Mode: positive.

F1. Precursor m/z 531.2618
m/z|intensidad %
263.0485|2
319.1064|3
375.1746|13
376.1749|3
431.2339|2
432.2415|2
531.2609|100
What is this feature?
Formula candidates: C30H35N4O5+ (100% of fragment height). Eluted at 7.8 min.

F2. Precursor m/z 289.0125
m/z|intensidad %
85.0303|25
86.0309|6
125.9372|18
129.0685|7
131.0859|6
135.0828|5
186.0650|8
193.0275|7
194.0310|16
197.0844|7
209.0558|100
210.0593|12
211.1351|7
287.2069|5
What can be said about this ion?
Neutral losses: SO3 to 209.0558. Eluted at 3.6 min.

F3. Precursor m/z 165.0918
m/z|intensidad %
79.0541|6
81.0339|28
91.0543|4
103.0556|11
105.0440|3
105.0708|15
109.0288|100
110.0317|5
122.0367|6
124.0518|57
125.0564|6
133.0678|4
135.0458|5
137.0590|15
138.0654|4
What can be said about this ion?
Ion formula C10H13O2+; adduct and structure open. Class: Phenols. Eluted at 3.8 min.
Fragment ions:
  124.0518 = C7H8O2+•
  109.0288 = C6H5O2+ loss of C4H8
  105.0708 = C8H9+ loss of C2H4O2
  103.0556 = C8H7+ loss of C2H6O2
  91.0543 = C7H7+ loss of C3H6O2
  81.0339 = C5H5O+ loss of C5H8O
  79.0541 = C6H7+ loss of C4H6O2

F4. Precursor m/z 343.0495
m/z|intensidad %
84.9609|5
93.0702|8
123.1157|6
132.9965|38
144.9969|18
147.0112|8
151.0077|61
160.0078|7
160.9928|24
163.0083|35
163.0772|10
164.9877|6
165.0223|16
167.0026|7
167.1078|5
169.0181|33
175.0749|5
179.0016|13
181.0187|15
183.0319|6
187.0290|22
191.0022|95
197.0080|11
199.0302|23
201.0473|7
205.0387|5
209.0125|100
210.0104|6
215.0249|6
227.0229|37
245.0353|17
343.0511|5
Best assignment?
Likely calcium adduct ion: CaC13H18NO5Cl+. Eluted at 3.1 min.

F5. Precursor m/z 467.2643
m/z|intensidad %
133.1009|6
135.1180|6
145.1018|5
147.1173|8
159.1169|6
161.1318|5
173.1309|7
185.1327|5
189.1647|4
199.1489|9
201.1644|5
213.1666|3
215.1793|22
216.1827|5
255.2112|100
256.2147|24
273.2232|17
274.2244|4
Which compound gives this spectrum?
Tentatively Androsterone glucuronide, CC12CCC3C(CCC4CC(OC5OC(C(=O)O)C(O)C(O)C5O)CCC43C)C1CCC2=O or a related isomer (C25H38O8, [M+H]+). Class: Steroids and steroid derivatives. Eluted at 4.8 min.
Fragment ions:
  273.2232 = C19H29O+
  255.2112 = C19H27+
  215.1793 = C16H23+
  201.1644 = C15H21+
  199.1489 = C15H19+
  189.1647 = C14H21+
  185.1327 = C14H17+
  159.1169 = C12H15+
  147.1173 = C11H15+
  145.1018 = C11H13+
  135.1180 = C10H15+
  133.1009 = C10H13+
Candidates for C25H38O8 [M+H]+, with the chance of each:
  0.58 Androsterone glucuronide, CC12CCC3C(CCC4CC(OC5OC(C(=O)O)C(O)C(O)C5O)CCC43C)C1CCC2=O
  0.15 5alpha-dihydrotestosterone 17-O-(beta-glucuronate), CC12CCC(=O)CC1CCC1C2CCC2(C)C(OC3OC(C(=O)O)C(O)C(O)C3O)CCC12
  0.04 CC12CCC3C(CCC4CC(OC(=O)C(O)C(O)C(O)C(O)C=O)CCC43C)C1CCC2=O
  0.03 CC12CCC3C(CCC4CC(OC(=O)C5OC(O)C(O)C(O)C5O)CCC43C)C1CCC2=O
  0.20 not listed

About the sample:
Organism or sample type: Homo sapiens
Instrument: maXis
Preparation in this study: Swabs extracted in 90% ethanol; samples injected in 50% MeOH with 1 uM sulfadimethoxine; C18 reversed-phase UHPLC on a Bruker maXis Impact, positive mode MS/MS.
Sample metadata: treatment: before probiotic supplement; clinical group: pregnant; material: urine; method: C18 RP-UHPLC, positive, Bruker maXis Impact
Study: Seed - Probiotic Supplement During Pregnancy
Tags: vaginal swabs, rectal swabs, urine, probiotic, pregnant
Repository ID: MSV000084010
